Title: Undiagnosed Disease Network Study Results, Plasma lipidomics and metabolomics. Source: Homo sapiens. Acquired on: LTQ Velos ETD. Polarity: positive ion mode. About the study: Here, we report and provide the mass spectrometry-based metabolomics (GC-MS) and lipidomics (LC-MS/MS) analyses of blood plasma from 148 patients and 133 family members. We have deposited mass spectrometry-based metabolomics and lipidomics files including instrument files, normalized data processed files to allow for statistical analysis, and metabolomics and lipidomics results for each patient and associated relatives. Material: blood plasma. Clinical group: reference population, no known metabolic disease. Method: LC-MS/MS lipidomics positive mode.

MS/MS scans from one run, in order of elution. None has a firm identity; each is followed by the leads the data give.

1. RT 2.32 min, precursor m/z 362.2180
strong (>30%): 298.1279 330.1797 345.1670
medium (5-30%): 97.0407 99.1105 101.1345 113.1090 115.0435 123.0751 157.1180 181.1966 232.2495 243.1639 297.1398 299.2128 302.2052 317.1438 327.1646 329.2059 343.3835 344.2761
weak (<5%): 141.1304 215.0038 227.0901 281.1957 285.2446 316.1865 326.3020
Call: Best ion formula, uncertain: C17H32NO7+. A better scan would help confirm this. Some main peaks are unassigned, so the spectrum may be mixed.

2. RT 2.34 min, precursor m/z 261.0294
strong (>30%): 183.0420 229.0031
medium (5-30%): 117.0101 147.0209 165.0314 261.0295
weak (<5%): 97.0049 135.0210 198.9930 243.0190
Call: Reads as metal adduct ion. Confidence 0.72.

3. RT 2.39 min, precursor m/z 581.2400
strong (>30%): 295.1095 [C17H15N2O3+]
medium (5-30%): 253.1379 537.3076
weak (<5%): 297.1494 521.4267 562.4263 563.3450
Call: Best ion formula, uncertain: C33H33N4O6+. Likely class: Tetrapyrroles and derivatives. A better scan would help confirm this. Confidence 0.73.

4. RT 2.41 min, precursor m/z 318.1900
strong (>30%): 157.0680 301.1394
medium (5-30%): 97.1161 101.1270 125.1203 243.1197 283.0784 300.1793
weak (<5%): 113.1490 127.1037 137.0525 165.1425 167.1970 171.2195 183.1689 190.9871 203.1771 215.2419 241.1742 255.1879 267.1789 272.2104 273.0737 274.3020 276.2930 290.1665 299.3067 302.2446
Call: Composition C15H28NO6+; not identified further. A better scan would help confirm this. Some main peaks are unassigned, so the spectrum may be mixed.

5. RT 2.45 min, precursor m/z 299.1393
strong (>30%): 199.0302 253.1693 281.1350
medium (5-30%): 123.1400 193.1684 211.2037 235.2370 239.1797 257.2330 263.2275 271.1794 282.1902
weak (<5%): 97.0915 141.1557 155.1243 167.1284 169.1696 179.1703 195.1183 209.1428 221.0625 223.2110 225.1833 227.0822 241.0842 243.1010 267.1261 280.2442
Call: Best ion formula, uncertain: C17H19N2O3+. A better scan would help confirm this.

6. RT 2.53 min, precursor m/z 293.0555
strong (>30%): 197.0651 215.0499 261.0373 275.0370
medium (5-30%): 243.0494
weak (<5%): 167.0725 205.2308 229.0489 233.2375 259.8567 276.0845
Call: Reads as inorganic or metal-containing ion. A better scan would help confirm this. Confidence 0.78.

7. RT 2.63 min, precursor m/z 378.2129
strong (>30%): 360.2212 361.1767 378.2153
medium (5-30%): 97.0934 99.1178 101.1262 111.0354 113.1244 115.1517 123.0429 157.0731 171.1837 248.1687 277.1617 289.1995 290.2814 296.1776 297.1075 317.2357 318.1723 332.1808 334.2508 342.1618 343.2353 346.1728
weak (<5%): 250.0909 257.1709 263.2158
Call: Low-mass fragments fit 99.1178 C7H15+.

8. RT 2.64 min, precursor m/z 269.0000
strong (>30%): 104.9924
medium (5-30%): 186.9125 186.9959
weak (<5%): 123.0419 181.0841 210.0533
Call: Best ion formula, uncertain: C10H7Cl2N4O+. A better scan would help confirm this. Some main peaks are unassigned, so the spectrum may be mixed.

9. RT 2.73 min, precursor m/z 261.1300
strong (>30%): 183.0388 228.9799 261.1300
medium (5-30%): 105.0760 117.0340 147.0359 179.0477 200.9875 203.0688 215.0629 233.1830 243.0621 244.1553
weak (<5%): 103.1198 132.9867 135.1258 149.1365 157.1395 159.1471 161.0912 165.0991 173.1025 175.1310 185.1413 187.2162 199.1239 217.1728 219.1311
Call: Best ion formula, uncertain: C10H22NaO6+. This ion alone may not settle the call. Some main peaks are unassigned, so the spectrum may be mixed.

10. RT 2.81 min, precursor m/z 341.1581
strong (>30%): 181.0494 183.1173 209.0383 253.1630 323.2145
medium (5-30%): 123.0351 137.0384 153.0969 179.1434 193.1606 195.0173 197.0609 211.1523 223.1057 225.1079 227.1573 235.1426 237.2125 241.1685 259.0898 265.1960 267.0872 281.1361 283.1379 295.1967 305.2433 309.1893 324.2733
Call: Best ion formula, uncertain: C15H26NaO7+. A better scan would help confirm this.

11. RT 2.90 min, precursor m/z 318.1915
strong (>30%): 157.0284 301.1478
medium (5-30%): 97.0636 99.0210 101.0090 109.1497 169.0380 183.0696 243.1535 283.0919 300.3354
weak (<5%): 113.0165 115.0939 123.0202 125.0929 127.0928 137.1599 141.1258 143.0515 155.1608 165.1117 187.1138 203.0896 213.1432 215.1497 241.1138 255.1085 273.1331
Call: Composition C15H28NO6+; not identified further. A better scan would help confirm this. Some main peaks are unassigned, so the spectrum may be mixed.

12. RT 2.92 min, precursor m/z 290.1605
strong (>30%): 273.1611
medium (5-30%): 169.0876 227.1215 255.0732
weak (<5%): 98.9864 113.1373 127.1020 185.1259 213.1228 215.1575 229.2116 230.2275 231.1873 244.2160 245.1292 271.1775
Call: Composition C13H24NO6+; not identified further. A better scan would help confirm this. Some main peaks are unassigned, so the spectrum may be mixed.

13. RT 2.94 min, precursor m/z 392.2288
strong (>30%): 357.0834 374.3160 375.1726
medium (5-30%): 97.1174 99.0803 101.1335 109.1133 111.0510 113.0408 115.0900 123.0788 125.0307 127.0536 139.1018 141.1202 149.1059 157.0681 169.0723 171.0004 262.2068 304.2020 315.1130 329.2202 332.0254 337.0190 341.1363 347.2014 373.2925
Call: Best ion formula, uncertain: C18H34NO8+. This ion alone may not settle the call. Some main peaks are unassigned, so the spectrum may be mixed.

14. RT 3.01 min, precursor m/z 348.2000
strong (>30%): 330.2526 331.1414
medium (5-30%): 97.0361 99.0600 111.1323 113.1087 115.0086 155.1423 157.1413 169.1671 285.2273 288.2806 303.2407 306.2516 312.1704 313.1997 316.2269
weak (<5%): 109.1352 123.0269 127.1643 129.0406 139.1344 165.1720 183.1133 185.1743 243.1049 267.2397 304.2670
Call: Best ion formula, uncertain: C16H30NO7+. A better scan would help confirm this. Some main peaks are unassigned, so the spectrum may be mixed.

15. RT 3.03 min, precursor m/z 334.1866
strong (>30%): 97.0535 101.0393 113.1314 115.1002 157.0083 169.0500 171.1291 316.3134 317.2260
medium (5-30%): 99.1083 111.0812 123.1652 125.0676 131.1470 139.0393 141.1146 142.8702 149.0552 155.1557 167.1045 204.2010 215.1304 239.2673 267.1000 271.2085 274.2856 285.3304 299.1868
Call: Low-mass fragments fit 111.0812 C7H11O+, 101.0393 C8H5+.

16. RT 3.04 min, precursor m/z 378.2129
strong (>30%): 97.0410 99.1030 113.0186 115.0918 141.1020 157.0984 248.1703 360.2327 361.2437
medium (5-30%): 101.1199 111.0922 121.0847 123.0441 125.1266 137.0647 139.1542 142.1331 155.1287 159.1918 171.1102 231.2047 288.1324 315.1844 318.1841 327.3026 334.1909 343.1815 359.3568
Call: Best ion formula, uncertain: C17H32NO8+. A better scan would help confirm this. Some main peaks are unassigned, so the spectrum may be mixed.

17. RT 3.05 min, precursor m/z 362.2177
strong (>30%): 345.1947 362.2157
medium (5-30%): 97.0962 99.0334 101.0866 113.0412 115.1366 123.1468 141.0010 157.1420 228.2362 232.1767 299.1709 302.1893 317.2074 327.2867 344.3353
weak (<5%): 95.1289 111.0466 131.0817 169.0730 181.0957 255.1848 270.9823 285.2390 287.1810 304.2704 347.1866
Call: Composition C17H32NO7+; not identified further. A better scan would help confirm this.

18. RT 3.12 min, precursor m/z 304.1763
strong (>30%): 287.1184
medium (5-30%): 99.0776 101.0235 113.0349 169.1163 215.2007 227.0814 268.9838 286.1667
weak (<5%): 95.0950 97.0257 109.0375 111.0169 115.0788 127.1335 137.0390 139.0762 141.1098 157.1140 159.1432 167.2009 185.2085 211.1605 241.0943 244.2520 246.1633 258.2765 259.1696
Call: Best ion formula, uncertain: C14H26NO6+. A better scan would help confirm this. Some main peaks are unassigned, so the spectrum may be mixed.

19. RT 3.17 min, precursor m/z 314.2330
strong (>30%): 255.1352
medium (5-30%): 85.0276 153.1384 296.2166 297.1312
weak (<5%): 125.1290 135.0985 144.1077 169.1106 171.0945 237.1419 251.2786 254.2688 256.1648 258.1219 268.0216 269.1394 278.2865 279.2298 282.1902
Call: Best ion formula, uncertain: C17H32NO4+. A better scan would help confirm this.
